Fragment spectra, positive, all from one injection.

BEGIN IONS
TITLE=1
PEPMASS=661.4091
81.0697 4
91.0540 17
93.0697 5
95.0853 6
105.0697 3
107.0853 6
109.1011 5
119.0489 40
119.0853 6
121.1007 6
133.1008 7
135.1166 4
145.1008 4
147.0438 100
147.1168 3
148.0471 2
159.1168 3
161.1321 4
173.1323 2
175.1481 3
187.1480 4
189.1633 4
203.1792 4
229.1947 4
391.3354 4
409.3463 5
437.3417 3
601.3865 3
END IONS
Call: [M+H]+ of C41H56O7; a weak lead is CC(=O)OC1CC2(C)C3CCC4(C)C(=CCC5(C(=O)O)CCC(C)(C)CC45)C3(C)CCC2C(C)(C)C1OC(=O)C=Cc1ccc(O)cc1 or something close to it. CE 27.5.
Candidates for C41H56O7 [M+H]+, with the chance of each: CC(=O)OC1CC2(C)C3CCC4(C)C(=CCC5(C(=O)O)CCC(C)(C)CC45)C3(C)CCC2C(C)(C)C1OC(=O)C=Cc1ccc(O)cc1, p=16%; other, p=84%
Fragment ions: 91.0540 = C7H7+; 93.0697 = C7H9+; 95.0853 = C7H11+; 107.0853 = C8H11+; 109.1011 = C8H13+; 119.0489 = C8H7O+; 119.0853 = C9H11+; 121.1007 = C9H13+; 133.1008 = C10H13+; 135.1166 = C10H15+; 147.0438 = C9H7O2+; 187.1480 = C14H19+; 203.1792 = C15H23+; 409.3463 = C29H45O+

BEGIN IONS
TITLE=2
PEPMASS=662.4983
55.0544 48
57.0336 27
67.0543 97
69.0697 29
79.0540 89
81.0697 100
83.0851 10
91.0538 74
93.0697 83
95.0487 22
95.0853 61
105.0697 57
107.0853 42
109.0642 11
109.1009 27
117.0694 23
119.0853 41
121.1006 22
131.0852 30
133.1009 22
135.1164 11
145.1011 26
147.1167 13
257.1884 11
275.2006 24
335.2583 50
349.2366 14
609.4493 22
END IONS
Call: Tentative composition C39H68NO7+. CE 27.5.
Fragment ions: 55.0544 = C4H7+; 57.0336 = C3H5O+; 67.0543 = C5H7+; 69.0697 = C5H9+; 79.0540 = C6H7+; 81.0697 = C6H9+; 83.0851 = C6H11+; 91.0538 = C7H7+; 93.0697 = C7H9+; 95.0487 = C6H7O+; 95.0853 = C7H11+; 105.0697 = C8H9+; 107.0853 = C8H11+; 109.0642 = C7H9O+; 109.1009 = C8H13+; 117.0694 = C9H9+; 119.0853 = C9H11+; 121.1006 = C9H13+; 131.0852 = C10H11+; 133.1009 = C10H13+; 135.1164 = C10H15+; 145.1011 = C11H13+; 147.1167 = C11H15+; 275.2006 = C18H27O2+; 335.2583 = C21H35O3+; 349.2366 = C21H33O4+; 609.4493 = C39H61O5+ (2 H2O + NH3 lost)

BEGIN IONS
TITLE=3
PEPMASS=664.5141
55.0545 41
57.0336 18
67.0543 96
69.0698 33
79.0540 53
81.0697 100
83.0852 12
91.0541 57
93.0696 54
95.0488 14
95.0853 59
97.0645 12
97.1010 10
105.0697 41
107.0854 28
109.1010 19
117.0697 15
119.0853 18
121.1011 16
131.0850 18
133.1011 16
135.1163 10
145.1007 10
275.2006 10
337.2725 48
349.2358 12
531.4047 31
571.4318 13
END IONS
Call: Tentative composition C39H70NO7+. CE 27.5.
Fragment ions: 55.0545 = C4H7+; 57.0336 = C3H5O+; 67.0543 = C5H7+; 69.0698 = C5H9+; 79.0540 = C6H7+; 81.0697 = C6H9+; 83.0852 = C6H11+; 91.0541 = C7H7+; 93.0696 = C7H9+; 95.0488 = C6H7O+; 95.0853 = C7H11+; 97.0645 = C6H9O+; 97.1010 = C7H13+; 105.0697 = C8H9+; 107.0854 = C8H11+; 109.1010 = C8H13+; 117.0697 = C9H9+; 119.0853 = C9H11+; 121.1011 = C9H13+; 131.0850 = C10H11+; 133.1011 = C10H13+; 135.1163 = C10H15+; 145.1007 = C11H13+; 275.2006 = C18H27O2+; 337.2725 = C21H37O3+; 349.2358 = C21H33O4+; 531.4047 = C33H55O5+

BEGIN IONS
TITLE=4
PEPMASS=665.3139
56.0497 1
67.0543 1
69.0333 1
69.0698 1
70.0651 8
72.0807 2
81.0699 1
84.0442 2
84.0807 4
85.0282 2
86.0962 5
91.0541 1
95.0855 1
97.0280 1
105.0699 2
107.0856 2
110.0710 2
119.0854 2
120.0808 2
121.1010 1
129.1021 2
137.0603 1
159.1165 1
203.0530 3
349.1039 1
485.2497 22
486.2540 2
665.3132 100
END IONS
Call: Neutral losses: C6H12O6 to 485.2497. Low-mass fragments fit 129.1021 C6H13N2O+, 120.0808 C8H10N+, 119.0854 C9H11+, 110.0710 C5H8N3+, 107.0856 C8H11+, 105.0699 C8H9+, 95.0855 C7H11+, 86.0962 C5H12N+, 85.0282 C4H5O2+, 84.0807 C5H10N+, 84.0442 C4H6NO+, 72.0807 C4H10N+, 70.0651 C4H8N+, 69.0698 C5H9+. CE 27.5.

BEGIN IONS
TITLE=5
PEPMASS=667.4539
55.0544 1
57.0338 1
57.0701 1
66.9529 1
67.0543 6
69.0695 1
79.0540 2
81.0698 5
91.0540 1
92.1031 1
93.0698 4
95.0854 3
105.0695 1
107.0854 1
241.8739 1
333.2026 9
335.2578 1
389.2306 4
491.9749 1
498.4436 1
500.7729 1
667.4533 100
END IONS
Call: Tentative composition C39H64NaO7+. CE 27.5.
Fragment ions: 55.0544 = C4H7+; 57.0338 = C3H5O+; 57.0701 = C4H9+; 67.0543 = C5H7+; 69.0695 = C5H9+; 79.0540 = C6H7+; 81.0698 = C6H9+; 91.0540 = C7H7+; 93.0698 = C7H9+; 95.0854 = C7H11+; 105.0695 = C8H9+; 107.0854 = C8H11+; 333.2026 = C18H30NaO4+; 335.2578 = C21H35O3+; 667.4533 = precursor

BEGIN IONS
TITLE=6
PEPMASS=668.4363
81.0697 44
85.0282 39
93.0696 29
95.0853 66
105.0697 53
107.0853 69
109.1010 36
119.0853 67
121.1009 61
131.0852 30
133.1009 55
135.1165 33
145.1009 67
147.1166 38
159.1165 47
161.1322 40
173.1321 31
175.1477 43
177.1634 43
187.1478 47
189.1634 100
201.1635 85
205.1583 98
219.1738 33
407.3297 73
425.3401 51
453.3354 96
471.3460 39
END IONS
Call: Ion C36H62NO10+, likely [M+NH4]+ of C36H58O10; structure open. CE 27.5.
Candidates for C36H58O10 [M+NH4]+, with the chance of each: Pedunculoside, CC1CCC2(C(=O)OC3OC(CO)C(O)C(O)C3O)CCC3(C)C(=CCC4C5(C)CCC(O)C(C)(CO)C5CCC43C)C2C1(C)O, p=12%; CC1(C)CCC2(C(=O)OC3OC(CO)C(O)C(O)C3O)CCC3(C)C(=CCC4C5(C)CC(O)C(O)C(C)(C)C5CCC43C)C2C1O, p=7%; CC1(C)CCC2(C(=O)O)CCC3(C)C(=CCC4C5(C)CC(O)C(OC6OC(CO)C(O)C(O)C6O)C(C)(CO)C5CCC43C)C2C1, p=6%; other, p=75%
Fragment ions: 81.0697 = C6H9+; 85.0282 = C4H5O2+; 93.0696 = C7H9+; 95.0853 = C7H11+; 105.0697 = C8H9+; 107.0853 = C8H11+; 109.1010 = C8H13+; 119.0853 = C9H11+; 121.1009 = C9H13+; 131.0852 = C10H11+; 133.1009 = C10H13+; 135.1165 = C10H15+; 145.1009 = C11H13+; 147.1166 = C11H15+; 159.1165 = C12H15+; 161.1322 = C12H17+; 173.1321 = C13H17+; 175.1477 = C13H19+; 177.1634 = C13H21+; 187.1478 = C14H19+; 189.1634 = C14H21+; 201.1635 = C15H21+; 205.1583 = C14H21O+; 219.1738 = C15H23O+; 425.3401 = C29H45O2+; 471.3460 = C30H47O4+

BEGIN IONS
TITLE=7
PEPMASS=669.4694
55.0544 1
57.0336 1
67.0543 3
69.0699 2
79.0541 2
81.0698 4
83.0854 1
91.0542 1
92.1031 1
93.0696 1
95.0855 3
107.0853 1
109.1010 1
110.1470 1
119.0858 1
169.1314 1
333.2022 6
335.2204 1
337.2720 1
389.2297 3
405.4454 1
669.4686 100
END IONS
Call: Tentative composition C39H66NaO7+. CE 27.5.
Fragment ions: 55.0544 = C4H7+; 57.0336 = C3H5O+; 67.0543 = C5H7+; 69.0699 = C5H9+; 79.0541 = C6H7+; 81.0698 = C6H9+; 83.0854 = C6H11+; 91.0542 = C7H7+; 93.0696 = C7H9+; 95.0855 = C7H11+; 107.0853 = C8H11+; 109.1010 = C8H13+; 119.0858 = C9H11+; 333.2022 = C18H30NaO4+; 335.2204 = C20H31O4+; 389.2297 = C21H34NaO5+; 405.4454 = C29H57+; 669.4686 = precursor

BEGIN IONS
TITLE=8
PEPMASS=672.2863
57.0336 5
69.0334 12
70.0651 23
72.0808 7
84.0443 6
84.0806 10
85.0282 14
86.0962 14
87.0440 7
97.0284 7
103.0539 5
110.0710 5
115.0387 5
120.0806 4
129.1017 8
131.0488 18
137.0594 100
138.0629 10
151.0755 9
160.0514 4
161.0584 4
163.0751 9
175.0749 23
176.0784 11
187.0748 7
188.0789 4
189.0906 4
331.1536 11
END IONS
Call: Tentative composition C31H46NO15+. CE 27.5.
Fragment ions: 57.0336 = C3H5O+; 69.0334 = C4H5O+; 85.0282 = C4H5O2+; 87.0440 = C4H7O2+; 97.0284 = C5H5O2+; 103.0539 = C8H7+; 115.0387 = C5H7O3+; 131.0488 = C9H7O+; 137.0594 = C8H9O2+; 151.0755 = C9H11O2+; 163.0751 = C10H11O2+; 175.0749 = C11H11O2+; 187.0748 = C12H11O2+; 189.0906 = C12H13O2+; 331.1536 = C19H23O5+

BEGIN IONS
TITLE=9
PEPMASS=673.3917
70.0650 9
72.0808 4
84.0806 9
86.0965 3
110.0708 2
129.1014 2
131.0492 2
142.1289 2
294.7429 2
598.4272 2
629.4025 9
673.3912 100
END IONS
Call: Neutral losses: CO2 to 629.4025. Low-mass fragments fit 110.0708 C5H8N3+, 86.0965 C5H12N+, 84.0806 C5H10N+, 72.0808 C4H10N+, 70.0650 C4H8N+. CE 27.5.

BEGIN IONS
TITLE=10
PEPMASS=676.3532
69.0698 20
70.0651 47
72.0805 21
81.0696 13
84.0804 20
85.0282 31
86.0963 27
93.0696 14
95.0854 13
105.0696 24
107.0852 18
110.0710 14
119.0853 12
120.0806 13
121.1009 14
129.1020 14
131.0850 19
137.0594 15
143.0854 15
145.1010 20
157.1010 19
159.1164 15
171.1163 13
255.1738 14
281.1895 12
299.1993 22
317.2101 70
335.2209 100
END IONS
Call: Tentative composition C32H54NO14+. CE 27.5.
Fragment ions: 69.0698 = C5H9+; 81.0696 = C6H9+; 85.0282 = C4H5O2+; 93.0696 = C7H9+; 95.0854 = C7H11+; 105.0696 = C8H9+; 107.0852 = C8H11+; 119.0853 = C9H11+; 121.1009 = C9H13+; 131.0850 = C10H11+; 137.0594 = C8H9O2+; 143.0854 = C11H11+; 145.1010 = C11H13+; 157.1010 = C12H13+; 159.1164 = C12H15+; 171.1163 = C13H15+; 255.1738 = C18H23O+; 281.1895 = C20H25O+; 299.1993 = C20H27O2+; 317.2101 = C20H29O3+; 335.2209 = C20H31O4+

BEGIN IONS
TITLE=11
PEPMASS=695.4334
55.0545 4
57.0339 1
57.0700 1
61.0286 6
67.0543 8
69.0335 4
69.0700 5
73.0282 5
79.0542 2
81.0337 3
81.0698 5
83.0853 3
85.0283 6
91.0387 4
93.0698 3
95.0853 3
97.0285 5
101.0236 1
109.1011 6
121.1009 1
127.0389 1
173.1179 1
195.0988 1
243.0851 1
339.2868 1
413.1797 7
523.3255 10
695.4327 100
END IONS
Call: Low-mass fragments fit 127.0389 C6H7O3+, 121.1009 C9H13+, 109.1011 C8H13+, 101.0236 C4H5O3+, 97.0285 C5H5O2+, 95.0853 C7H11+, 93.0698 C7H9+, 91.0387 C3H7O3+, 85.0283 C4H5O2+, 83.0853 C6H11+, 81.0698 C6H9+, 81.0337 C5H5O+, 79.0542 C6H7+, 73.0282 C3H5O2+, 69.0700 C5H9+, 69.0335 C4H5O+, 67.0543 C5H7+, 61.0286 C2H5O2+, 57.0700 C4H9+, 57.0339 C3H5O+, 55.0545 C4H7+. Formula candidates: C38H63O11+, score 0.17; C36H64NaO11+, score 0.11. CE 27.5.

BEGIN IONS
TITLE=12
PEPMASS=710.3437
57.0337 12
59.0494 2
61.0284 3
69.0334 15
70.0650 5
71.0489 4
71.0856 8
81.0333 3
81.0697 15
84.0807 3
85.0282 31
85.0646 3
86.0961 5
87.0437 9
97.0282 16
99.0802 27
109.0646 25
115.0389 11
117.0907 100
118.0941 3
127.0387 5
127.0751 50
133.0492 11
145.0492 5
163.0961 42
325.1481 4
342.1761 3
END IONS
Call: Formula candidates: C28H56NO19+, score 0.68. If C28H56NO19+: fragment formulas: 163.0961 C7H15O4+, 145.0492 C6H9O4+, 133.0492 C5H9O4+, 127.0751 C7H11O2+, 127.0387 C6H7O3+, 117.0907 C6H13O2+, 115.0389 C5H7O3+, 109.0646 C7H9O+, 99.0802 C6H11O+, 97.0282 C5H5O2+, 87.0437 C4H7O2+, 85.0282 C4H5O2+, 81.0697 C6H9+, 71.0856 C5H11+, 69.0334 C4H5O+, 57.0337 C3H5O+. CE 27.5.

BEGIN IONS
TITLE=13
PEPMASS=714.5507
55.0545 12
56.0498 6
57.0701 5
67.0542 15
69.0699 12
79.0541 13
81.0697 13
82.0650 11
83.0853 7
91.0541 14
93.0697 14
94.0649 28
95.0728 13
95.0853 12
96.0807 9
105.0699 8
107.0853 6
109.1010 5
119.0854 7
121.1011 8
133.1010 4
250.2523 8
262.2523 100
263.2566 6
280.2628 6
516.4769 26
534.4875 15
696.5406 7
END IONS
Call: A weak lead: HexCer 34:2;O3, C40H75NO9, [M+H]+. CE 27.5.
Fragment ions: 55.0545 = C4H7+; 56.0498 = C3H6N+; 57.0701 = C4H9+; 67.0542 = C5H7+; 69.0699 = C5H9+; 79.0541 = C6H7+; 81.0697 = C6H9+; 82.0650 = C5H8N+; 83.0853 = C6H11+; 91.0541 = C7H7+; 93.0697 = C7H9+; 94.0649 = C6H8N+; 95.0853 = C7H11+; 96.0807 = C6H10N+; 105.0699 = C8H9+; 107.0853 = C8H11+; 109.1010 = C8H13+; 119.0854 = C9H11+; 121.1011 = C9H13+; 133.1010 = C10H13+; 250.2523 = C17H32N+; 262.2523 = C18H32N+; 280.2628 = C18H34NO+; 516.4769 = C34H62NO2+; 534.4875 = C34H64NO3+; 696.5406 = C40H74NO8+ (H2O lost)

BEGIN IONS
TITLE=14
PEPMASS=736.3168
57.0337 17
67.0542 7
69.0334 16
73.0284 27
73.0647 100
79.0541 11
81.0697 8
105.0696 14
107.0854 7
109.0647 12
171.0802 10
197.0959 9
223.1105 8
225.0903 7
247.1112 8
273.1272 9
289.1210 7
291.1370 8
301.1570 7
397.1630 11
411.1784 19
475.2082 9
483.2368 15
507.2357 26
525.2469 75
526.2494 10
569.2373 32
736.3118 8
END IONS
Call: Tentative composition C36H50NO15+. CE 27.5.
Fragment ions: 57.0337 = C3H5O+; 67.0542 = C5H7+; 69.0334 = C4H5O+; 73.0284 = C3H5O2+; 73.0647 = C4H9O+; 79.0541 = C6H7+; 81.0697 = C6H9+; 105.0696 = C8H9+; 107.0854 = C8H11+; 109.0647 = C7H9O+; 171.0802 = C12H11O+; 197.0959 = C14H13O+; 223.1105 = C16H15O+; 225.0903 = C15H13O2+; 247.1112 = C18H15O+; 273.1272 = C20H17O+; 289.1210 = C20H17O2+; 291.1370 = C20H19O2+; 301.1570 = C22H21O+; 397.1630 = C23H25O6+; 411.1784 = C24H27O6+; 483.2368 = C28H35O7+; 507.2357 = C30H35O7+; 525.2469 = C30H37O8+; 569.2373 = C31H37O10+; 736.3118 = precursor

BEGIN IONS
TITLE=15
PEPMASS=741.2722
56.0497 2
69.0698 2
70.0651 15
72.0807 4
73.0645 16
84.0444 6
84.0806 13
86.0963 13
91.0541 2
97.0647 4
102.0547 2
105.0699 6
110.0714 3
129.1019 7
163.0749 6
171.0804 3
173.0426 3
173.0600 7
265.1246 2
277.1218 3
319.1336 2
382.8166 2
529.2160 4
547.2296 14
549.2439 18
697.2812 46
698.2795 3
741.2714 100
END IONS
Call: Neutral losses: CO2 to 697.2812. Low-mass fragments fit 129.1019 C6H13N2O+, 110.0714 C5H8N3+, 105.0699 C8H9+, 97.0647 C6H9O+, 86.0963 C5H12N+, 84.0806 C5H10N+, 84.0444 C4H6NO+, 73.0645 C4H9O+, 72.0807 C4H10N+, 70.0651 C4H8N+, 69.0698 C5H9+. Formula candidates: C33H45N2O17+, score 0.14. CE 27.5.

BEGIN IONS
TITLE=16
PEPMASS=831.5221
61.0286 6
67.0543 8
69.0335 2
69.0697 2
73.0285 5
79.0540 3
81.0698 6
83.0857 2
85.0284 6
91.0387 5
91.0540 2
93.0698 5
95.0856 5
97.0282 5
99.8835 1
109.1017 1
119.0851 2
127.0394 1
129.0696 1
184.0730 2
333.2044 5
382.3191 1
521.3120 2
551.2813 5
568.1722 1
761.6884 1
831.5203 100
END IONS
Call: Low-mass fragments fit 129.0696 C10H9+, 127.0394 C6H7O3+, 119.0851 C9H11+, 97.0282 C5H5O2+, 95.0856 C7H11+, 93.0698 C7H9+, 91.0540 C7H7+, 91.0387 C3H7O3+, 85.0284 C4H5O2+, 83.0857 C6H11+, 81.0698 C6H9+, 79.0540 C6H7+, 73.0285 C3H5O2+, 69.0697 C5H9+, 69.0335 C4H5O+, 67.0543 C5H7+, 61.0286 C2H5O2+. CE 27.5.

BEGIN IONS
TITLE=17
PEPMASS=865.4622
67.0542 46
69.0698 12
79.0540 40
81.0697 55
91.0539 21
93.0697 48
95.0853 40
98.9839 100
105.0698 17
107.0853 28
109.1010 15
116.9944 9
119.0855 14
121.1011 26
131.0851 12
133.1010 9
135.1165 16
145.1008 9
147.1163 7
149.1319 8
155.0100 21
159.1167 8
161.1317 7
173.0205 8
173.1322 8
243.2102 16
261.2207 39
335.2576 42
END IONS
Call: Tentative composition C42H75O14P2+. CE 27.5.
Fragment ions: 67.0542 = C5H7+; 69.0698 = C5H9+; 79.0540 = C6H7+; 81.0697 = C6H9+; 91.0539 = C7H7+; 93.0697 = C7H9+; 95.0853 = C7H11+; 98.9839 = H4O4P+; 105.0698 = C8H9+; 107.0853 = C8H11+; 109.1010 = C8H13+; 119.0855 = C9H11+; 121.1011 = C9H13+; 131.0851 = C10H11+; 133.1010 = C10H13+; 135.1165 = C10H15+; 145.1008 = C11H13+; 147.1163 = C11H15+; 149.1319 = C11H17+; 155.0100 = C3H8O5P+; 159.1167 = C12H15+; 161.1317 = C12H17+; 173.0205 = C3H10O6P+; 173.1322 = C13H17+; 243.2102 = C18H27+; 261.2207 = C18H29O+; 335.2576 = C21H35O3+

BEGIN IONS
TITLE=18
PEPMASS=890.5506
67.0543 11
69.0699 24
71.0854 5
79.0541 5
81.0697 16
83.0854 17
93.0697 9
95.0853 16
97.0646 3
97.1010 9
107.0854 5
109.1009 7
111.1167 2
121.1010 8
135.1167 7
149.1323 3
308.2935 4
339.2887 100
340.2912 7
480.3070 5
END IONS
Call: Low-mass fragments fit 135.1167 C10H15+, 121.1010 C9H13+, 109.1009 C8H13+, 97.1010 C7H13+, 95.0853 C7H11+, 93.0697 C7H9+, 83.0854 C6H11+, 81.0697 C6H9+, 79.0541 C6H7+, 69.0699 C5H9+, 67.0543 C5H7+. CE 27.5.

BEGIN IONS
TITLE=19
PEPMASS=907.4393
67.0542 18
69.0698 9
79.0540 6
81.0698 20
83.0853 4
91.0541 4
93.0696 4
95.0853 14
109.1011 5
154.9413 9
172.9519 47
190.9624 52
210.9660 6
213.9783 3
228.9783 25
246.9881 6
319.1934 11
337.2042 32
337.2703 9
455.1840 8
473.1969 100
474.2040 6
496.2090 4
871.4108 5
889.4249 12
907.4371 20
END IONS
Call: Low-mass fragments fit 109.1011 C8H13+, 95.0853 C7H11+, 81.0698 C6H9+, 79.0540 C6H7+, 69.0698 C5H9+, 67.0542 C5H7+. CE 27.5.

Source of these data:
Study organism: Manihot esculenta
Instrument: Q Exactive
Project: Reference metabolome of Manihot esculenta, several tissues, redundant spectra removed
